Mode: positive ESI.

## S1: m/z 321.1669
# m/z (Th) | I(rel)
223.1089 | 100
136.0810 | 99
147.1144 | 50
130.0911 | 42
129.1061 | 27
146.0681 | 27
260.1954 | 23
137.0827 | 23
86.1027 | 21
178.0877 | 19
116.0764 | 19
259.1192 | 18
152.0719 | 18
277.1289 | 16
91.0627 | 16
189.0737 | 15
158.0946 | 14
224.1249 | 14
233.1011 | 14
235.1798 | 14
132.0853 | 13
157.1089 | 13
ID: Unknown. It comes off at 3.0 min.

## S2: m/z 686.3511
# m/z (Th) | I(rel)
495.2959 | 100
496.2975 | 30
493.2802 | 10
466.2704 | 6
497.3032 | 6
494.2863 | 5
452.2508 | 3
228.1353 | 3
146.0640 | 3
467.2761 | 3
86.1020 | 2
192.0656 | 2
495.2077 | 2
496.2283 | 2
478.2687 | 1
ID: Candidate ion formulas, none certain: C37H52NO11+ (score 0.15, explains 92%). It comes off at 3.2 min.

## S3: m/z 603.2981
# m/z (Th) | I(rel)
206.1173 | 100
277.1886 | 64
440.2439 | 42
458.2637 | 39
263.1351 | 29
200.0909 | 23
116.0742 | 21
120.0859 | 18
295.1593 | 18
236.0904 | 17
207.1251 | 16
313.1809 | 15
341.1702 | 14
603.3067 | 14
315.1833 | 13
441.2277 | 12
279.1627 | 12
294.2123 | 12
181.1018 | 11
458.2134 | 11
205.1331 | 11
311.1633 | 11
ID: Unassigned. It comes off at 4.2 min.

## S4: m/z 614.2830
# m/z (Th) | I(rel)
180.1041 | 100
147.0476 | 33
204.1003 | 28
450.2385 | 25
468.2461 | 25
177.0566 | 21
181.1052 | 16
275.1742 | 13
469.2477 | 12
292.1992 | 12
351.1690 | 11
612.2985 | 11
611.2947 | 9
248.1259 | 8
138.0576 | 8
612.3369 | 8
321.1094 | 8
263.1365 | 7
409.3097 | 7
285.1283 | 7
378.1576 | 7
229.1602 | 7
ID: Ion formula probably C33H41N3NaO7+. Another ion of the same compound would help confirm this. It comes off at 4.7 min.

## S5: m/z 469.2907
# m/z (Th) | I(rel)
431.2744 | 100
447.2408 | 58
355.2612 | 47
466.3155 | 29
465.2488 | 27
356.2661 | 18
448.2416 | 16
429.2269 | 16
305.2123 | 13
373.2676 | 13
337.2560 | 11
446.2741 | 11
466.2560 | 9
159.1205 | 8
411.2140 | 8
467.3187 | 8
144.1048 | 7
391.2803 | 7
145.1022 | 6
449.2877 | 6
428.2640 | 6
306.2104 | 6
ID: Fragments with one fitting formula: 145.1022 C11H13+. It comes off at 5.2 min.

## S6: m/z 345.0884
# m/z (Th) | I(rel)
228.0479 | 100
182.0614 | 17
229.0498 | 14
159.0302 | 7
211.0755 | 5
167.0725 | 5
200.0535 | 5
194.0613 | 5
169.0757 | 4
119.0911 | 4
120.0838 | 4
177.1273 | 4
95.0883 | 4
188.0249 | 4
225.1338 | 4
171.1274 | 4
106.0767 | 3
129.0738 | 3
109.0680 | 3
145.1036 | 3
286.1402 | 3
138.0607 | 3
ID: Candidate ion formulas, none certain: C17H17N2O4S+ (score 0.63, explains 77%). The first would be C17H16N2O4S as [M+H]+. If C17H17N2O4S+: fragment formulas: 228.0479 C13H10NOS+, 200.0535 C12H10NS+, 194.0613 C13H8NO+, 182.0614 C12H8NO+, 169.0757 C11H9N2+. It comes off at 5.2 min.

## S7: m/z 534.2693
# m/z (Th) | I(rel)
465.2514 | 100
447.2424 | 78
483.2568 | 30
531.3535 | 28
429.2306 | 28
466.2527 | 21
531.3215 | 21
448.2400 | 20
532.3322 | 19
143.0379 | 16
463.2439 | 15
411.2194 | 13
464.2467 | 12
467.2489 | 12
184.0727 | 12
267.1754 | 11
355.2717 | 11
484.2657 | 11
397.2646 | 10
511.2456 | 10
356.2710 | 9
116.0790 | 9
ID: Not annotated. It comes off at 5.3 min.

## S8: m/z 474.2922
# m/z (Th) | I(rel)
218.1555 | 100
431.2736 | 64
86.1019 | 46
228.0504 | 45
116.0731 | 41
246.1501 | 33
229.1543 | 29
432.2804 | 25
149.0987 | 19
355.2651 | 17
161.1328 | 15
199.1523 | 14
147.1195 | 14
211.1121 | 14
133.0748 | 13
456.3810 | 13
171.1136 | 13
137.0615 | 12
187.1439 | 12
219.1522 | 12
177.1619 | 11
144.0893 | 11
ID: Fragments with one fitting formula: 161.1328 C12H17+. It comes off at 5.3 min.

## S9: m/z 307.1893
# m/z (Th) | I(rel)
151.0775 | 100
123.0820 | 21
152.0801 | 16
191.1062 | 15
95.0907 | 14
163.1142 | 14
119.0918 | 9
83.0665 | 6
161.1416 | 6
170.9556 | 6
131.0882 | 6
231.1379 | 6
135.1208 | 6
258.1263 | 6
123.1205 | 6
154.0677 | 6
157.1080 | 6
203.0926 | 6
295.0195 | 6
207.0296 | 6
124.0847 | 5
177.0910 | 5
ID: Ion formula probably C18H27O4+. A better scan would help confirm this. Much of the strong signal is not assigned to this ion. It comes off at 5.8 min.

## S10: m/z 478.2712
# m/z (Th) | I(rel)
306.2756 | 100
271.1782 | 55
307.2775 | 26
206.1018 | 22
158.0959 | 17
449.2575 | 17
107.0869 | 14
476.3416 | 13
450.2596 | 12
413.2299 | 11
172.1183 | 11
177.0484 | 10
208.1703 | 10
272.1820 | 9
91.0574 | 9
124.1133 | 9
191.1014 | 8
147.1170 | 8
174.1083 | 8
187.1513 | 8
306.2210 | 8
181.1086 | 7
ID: Fragments with one fitting formula: 172.1183 C6H14N5O+, 147.1170 C11H15+, 124.1133 C8H14N+, 107.0869 C8H11+. It comes off at 6.1 min.

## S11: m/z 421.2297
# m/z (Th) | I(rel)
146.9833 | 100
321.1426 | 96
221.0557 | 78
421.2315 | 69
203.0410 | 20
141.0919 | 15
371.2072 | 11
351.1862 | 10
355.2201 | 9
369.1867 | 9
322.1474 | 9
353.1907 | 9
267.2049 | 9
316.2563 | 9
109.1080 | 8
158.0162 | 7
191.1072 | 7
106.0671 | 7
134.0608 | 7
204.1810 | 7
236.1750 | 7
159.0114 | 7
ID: [M+Na]+ of C18H39O7P; best candidate, uncertain: Tri(butoxyethyl)phosphate, CCCCOCCOP(=O)(OCCOCCCC)OCCOCCCC. Confidence 0.56. It comes off at 7.0 min.
Peak assignments: m/z 141.0919 C8H13O2+; m/z 146.9833 C4H4O4P+; m/z 191.1072 C12H15O2+; m/z 221.0557 C6H15NaO5P+; m/z 321.1426 C12H27NaO6P+; m/z 421.2315 precursor
Candidates for C18H39O7P [M+Na]+, with the chance of each: 61% Tri(butoxyethyl)phosphate, CCCCOCCOP(=O)(OCCOCCCC)OCCOCCCC; 39% none of these

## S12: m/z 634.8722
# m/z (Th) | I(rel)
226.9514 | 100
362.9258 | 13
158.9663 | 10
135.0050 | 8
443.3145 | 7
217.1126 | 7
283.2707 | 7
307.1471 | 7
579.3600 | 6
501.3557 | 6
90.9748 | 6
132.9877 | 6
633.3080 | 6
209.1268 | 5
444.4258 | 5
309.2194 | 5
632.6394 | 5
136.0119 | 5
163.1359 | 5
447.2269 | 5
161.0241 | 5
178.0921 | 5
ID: Likely inorganic or metal-containing ion. A better scan would help confirm this. Confidence 0.78. It comes off at 10.3 min.

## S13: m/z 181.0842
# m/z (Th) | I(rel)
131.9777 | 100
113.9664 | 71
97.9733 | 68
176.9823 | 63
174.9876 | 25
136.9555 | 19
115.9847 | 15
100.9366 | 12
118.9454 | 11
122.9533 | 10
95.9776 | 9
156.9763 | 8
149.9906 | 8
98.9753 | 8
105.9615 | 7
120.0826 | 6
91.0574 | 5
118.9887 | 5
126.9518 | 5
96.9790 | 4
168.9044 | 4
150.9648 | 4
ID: Ion formula probably C10H13O3+. The call may need more than this one scan. Much of the strong signal is not assigned to this ion. It comes off at 13.9 min.

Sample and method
Organism or sample type: Mus musculus
Instrument: maXis 4G
Time: time point 3
Treatment: taurocholic acid gavage
Material: feces
Extract: methanol-water (7:3)
Project: Bile acids gavage experiment
Repository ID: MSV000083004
